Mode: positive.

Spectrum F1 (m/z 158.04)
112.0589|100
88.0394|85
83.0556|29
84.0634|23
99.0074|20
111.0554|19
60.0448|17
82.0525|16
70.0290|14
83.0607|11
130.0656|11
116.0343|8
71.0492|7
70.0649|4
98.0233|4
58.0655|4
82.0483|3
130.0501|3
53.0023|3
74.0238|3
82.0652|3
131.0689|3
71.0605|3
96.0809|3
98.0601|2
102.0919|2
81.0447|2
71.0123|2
Small ions: 111.0554 C5H7N2O+, 83.0607 C4H7N2+, 71.0492 C4H7O+, 70.0290 C3H4NO+. It comes off at 10.3 min.

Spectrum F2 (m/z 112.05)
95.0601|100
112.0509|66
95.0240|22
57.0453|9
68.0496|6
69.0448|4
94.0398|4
Small ions: 95.0240 C4H3N2O+, 68.0496 C4H6N+. It comes off at 10.3 min.

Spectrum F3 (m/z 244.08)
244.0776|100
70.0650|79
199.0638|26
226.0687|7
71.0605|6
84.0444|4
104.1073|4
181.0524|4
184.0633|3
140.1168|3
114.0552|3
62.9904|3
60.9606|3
Small ions: 104.1073 C5H14NO+, 84.0444 C4H6NO+, 71.0605 C3H7N2+, 70.0650 C4H8N+. Commonly read as 70.0650 (proline immonium), though other structures fit. It comes off at 10.3 min.

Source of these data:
Source: Homo sapiens
Instrument: Q Exactive
Method: pHILIC, Q Exactive, positive mode MS/MS
Smoking: ExSmoker
Extract: chloroform/methanol/water (1:3:1)
Clinical group: resistant hypertension patients
Material: urine
Title: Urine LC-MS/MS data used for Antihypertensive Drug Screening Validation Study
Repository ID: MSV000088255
